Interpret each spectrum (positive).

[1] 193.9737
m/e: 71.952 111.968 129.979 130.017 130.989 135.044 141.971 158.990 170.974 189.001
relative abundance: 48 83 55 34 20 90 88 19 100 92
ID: Likely inorganic or metal-containing ion. Confidence 0.65. It comes off at 0.4 min.

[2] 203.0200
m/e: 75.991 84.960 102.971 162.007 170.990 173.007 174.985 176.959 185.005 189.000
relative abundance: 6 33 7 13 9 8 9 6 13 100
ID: Reads as calcium adduct ion (CaC10H11S+). Confidence 0.84. It comes off at 0.4 min.

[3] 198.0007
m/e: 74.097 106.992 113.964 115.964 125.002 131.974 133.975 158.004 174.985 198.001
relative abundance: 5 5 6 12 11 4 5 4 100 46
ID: Likely inorganic or metal-containing ion. Confidence 0.80. It comes off at 2.6 min.

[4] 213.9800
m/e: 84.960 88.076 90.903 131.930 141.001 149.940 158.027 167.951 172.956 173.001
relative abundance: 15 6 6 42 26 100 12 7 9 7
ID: Likely inorganic or metal-containing ion. Confidence 0.80. It comes off at 3.1 min.

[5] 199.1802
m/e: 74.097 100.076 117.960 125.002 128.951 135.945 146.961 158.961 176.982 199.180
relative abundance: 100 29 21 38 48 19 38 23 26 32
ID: Ion C11H23N2O+, likely [M+H]+ of C11H22N2O; structure open. Some main peaks are unassigned, so the spectrum may be mixed. It comes off at 3.8 min.

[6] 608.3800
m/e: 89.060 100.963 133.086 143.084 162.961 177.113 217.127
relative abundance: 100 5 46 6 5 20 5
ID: Small ions: 133.086 C6H13O3+, 89.060 C4H9O2+. It comes off at 4.2 min.

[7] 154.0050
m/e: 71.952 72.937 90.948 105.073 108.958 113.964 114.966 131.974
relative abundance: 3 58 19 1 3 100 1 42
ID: Likely inorganic or metal-containing ion. Confidence 0.80. It comes off at 4.3 min.

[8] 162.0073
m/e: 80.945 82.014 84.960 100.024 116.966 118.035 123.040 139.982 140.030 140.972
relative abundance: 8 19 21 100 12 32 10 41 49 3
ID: Likely inorganic or metal-containing ion. This scan alone may not settle the call. Confidence 0.78. It comes off at 4.5 min.

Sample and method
Instrument: Q Exactive
Run type: blank
Method: C18 RP-UHPLC positive, Q Exactive
Study: cheese cultures - Jan 2018
Repository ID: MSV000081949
